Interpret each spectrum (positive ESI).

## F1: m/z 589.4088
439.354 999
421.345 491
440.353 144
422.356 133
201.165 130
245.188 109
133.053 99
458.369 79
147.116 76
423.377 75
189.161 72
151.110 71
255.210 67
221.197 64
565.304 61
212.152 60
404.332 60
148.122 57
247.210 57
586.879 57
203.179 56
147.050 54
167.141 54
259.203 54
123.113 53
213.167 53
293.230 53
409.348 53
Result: Tentative composition C35H57O7+. A better scan would help confirm this. Eluted at 356 s.

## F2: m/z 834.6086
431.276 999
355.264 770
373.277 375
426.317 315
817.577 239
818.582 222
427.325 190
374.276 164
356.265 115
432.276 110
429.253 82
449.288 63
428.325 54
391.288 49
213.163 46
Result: Ion formula C48H84NO10+; adduct and structure open. Eluted at 339 s.

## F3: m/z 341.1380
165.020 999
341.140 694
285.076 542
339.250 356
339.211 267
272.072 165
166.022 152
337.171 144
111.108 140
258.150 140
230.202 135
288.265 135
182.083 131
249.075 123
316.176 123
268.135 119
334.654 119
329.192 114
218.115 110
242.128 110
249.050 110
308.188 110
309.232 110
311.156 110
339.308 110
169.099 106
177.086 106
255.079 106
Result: Tentative composition C20H21O5+. Much of the strong signal is not assigned to this ion. Eluted at 360 s.

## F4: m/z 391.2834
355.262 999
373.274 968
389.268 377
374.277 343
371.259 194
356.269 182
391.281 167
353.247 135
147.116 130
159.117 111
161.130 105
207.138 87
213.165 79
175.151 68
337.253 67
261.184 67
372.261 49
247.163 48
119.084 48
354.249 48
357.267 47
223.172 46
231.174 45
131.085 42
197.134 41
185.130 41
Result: Tentatively cholic acid, CC(CCC(=O)O)C1CCC2C3C(O)CC4CC(O)CCC4(C)C3CC(O)C12C or a related isomer (C24H40O5, [M+H-H2O]+). Confidence 0.58. Eluted at 332 s.
Possible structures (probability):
  3beta-Hydroxy-11-oxo-5beta-cholan-24-oic Acid, CC(CCC(=O)O)C1CCC2C3CCC4CC(O)CCC4(C)C3C(=O)CC12C as [M+H]+ (6%)
  cholic acid, CC(CCC(=O)O)C1CCC2C3C(O)CC4CC(O)CCC4(C)C3CC(O)C12C as [M+H-H2O]+ (4%)
  3a,7k-chenodeoxy-cholic-acid, CC(CCC(=O)O)C1CCC2C3C(=O)CC4CC(O)CCC4(C)C3CCC12C as [M+H]+ (4%)
  something else (86%)
Peak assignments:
  391.281 = C24H39O4+ (precursor)
  373.274 = C24H37O3+
  355.262 = C24H35O2+
  337.253 = C24H33O+
  261.184 = C17H25O2+
  231.174 = C16H23O+
  207.138 = C13H19O2+
  159.117 = C12H15+
  147.116 = C11H15+
  131.085 = C10H11+

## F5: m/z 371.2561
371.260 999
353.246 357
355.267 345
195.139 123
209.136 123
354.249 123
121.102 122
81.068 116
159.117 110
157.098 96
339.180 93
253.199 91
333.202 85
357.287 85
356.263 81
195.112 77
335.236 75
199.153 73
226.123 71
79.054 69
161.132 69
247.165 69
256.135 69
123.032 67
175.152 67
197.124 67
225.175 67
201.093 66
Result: Ion formula C24H35O3+; adduct and structure open. A better scan would help confirm this. Eluted at 331 s.

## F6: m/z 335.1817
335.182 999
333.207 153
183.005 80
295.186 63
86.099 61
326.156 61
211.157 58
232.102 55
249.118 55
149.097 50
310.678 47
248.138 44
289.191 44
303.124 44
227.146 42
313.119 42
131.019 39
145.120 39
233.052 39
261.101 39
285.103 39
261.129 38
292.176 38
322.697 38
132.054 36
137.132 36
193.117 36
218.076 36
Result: Mass differences fit HNCO to 292.176. Fragments with one fitting formula: 137.132 C10H17+. Eluted at 338 s.

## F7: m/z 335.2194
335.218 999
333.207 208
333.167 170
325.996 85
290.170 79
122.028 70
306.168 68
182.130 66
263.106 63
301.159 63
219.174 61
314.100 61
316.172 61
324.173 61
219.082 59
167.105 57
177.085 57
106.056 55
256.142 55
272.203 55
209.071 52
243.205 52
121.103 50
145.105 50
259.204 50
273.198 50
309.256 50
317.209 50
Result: Tentative composition C18H32NaO4+. A better scan would help confirm this. Eluted at 359 s.

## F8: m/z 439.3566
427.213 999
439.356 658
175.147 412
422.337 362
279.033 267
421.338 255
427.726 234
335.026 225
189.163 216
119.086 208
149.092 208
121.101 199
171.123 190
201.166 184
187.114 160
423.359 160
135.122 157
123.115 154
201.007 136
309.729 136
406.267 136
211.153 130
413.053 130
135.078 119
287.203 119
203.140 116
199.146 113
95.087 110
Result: Tentative composition C30H47O2+. Much of the strong signal is not assigned to this ion. Eluted at 354 s.

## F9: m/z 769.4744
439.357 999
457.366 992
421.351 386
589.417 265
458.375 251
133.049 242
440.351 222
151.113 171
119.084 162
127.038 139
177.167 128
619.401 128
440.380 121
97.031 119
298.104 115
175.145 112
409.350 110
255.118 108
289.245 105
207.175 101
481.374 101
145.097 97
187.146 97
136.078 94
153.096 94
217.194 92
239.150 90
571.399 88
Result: Tentative composition C41H69O13+. Confidence 0.60. Eluted at 327 s.
Peak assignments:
  619.401 = C39H55O6+
  571.399 = C35H55O6+
  481.374 = C25H53O8+
  458.375 = C30H50O3+•
  439.357 = C30H47O2+
  421.351 = C23H49O6+
  298.104 = C14H18O7+•
  255.118 = C20H15+
  207.175 = C14H23O+
  133.049 = C5H9O4+

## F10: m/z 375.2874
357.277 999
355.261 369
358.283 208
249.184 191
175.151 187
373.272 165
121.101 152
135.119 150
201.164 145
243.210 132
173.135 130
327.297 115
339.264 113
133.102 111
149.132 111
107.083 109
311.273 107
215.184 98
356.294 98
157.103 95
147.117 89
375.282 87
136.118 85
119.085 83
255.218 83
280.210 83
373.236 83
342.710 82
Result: Tentative composition C24H39O3+. A better scan would help confirm this. Eluted at 353 s.

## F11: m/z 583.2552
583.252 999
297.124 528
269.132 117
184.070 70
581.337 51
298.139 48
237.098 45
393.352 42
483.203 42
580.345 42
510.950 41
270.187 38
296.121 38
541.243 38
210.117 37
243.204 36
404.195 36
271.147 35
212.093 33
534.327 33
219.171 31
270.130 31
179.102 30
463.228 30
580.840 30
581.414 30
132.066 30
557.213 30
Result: Tentative composition C33H35N4O6+. Confidence 0.89. Eluted at 341 s.
Peak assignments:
  583.252 = C33H35N4O6+ (precursor)
  541.243 = C31H33N4O5+
  483.203 = C28H27N4O4+
  298.139 = C13H20N3O5+
  297.124 = C17H17N2O3+
  269.132 = C21H17+
  237.098 = C10H13N4O3+
  219.171 = C10H23N2O3+
  212.093 = C10H14NO4+
  179.102 = C6H15N2O4+
  132.066 = C5H10NO3+

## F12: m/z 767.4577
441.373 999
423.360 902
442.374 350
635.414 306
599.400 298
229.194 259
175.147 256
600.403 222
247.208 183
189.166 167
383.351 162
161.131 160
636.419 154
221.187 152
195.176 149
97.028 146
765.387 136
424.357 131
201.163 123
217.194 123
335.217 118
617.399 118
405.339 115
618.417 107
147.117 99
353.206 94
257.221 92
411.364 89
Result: Ion formula C41H67O13+; adduct and structure open. Eluted at 360 s.

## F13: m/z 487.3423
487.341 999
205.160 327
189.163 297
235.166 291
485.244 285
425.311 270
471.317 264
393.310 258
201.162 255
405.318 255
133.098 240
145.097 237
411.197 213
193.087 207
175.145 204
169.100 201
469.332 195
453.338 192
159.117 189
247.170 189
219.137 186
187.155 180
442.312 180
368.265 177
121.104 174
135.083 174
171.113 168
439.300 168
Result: Tentative composition C30H47O5+. Eluted at 327 s.

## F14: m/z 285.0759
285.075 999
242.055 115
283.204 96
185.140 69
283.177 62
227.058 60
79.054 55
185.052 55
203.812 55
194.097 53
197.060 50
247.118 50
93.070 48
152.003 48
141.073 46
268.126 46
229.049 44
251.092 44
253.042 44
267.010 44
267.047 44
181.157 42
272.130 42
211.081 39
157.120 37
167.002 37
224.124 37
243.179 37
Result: Tentative composition C16H13O5+. A better scan would help confirm this. Eluted at 342 s.

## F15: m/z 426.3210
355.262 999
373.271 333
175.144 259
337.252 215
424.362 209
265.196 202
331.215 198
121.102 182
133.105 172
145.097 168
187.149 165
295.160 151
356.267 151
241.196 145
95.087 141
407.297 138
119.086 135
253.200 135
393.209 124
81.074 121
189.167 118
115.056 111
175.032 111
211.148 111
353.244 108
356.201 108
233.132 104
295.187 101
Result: Tentatively cholic acid, CC(CCC(=O)O)C1CCC2C3C(O)CC4CC(O)CCC4(C)C3CC(O)C12C or a related isomer (C24H40O5, [M+NH4]+). Eluted at 340 s.

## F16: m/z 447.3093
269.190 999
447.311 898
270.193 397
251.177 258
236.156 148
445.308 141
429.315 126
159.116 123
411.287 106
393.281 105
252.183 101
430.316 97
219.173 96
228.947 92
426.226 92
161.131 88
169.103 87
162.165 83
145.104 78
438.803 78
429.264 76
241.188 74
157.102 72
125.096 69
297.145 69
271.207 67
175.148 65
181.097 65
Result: Tentative composition C27H43O5+. Class: Steroids and steroid derivatives. Confidence 0.81. Eluted at 355 s.
Peak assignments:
  447.311 = C27H43O5+ (precursor)
  393.281 = C27H37O2+
  269.190 = C19H25O+
  236.156 = C18H20+•
  175.148 = C13H19+
  159.116 = C12H15+
  125.096 = C8H13O+

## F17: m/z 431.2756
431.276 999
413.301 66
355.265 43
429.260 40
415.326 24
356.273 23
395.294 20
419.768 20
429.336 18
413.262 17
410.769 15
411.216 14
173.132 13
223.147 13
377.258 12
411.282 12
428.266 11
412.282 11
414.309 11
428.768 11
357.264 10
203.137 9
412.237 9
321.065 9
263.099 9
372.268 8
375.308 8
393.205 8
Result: Tentative composition C24H40NaO5+. Eluted at 338 s.

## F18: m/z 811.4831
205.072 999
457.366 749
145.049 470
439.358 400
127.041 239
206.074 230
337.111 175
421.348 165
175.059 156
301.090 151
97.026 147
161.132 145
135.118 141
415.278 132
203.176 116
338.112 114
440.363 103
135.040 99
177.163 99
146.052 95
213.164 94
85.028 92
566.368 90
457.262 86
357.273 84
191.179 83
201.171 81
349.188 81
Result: Ion formula C43H71O14+; adduct and structure open. A better scan would help confirm this. Eluted at 349 s.

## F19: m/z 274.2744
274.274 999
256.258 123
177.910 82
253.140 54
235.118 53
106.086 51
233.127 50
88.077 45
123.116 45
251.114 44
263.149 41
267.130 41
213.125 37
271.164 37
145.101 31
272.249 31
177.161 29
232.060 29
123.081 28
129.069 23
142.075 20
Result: Ion formula C16H36NO2+; adduct and structure open. A better scan would help confirm this. Eluted at 345 s.

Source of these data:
Sample origin: Mus musculus
Instrument: maXis
Preparation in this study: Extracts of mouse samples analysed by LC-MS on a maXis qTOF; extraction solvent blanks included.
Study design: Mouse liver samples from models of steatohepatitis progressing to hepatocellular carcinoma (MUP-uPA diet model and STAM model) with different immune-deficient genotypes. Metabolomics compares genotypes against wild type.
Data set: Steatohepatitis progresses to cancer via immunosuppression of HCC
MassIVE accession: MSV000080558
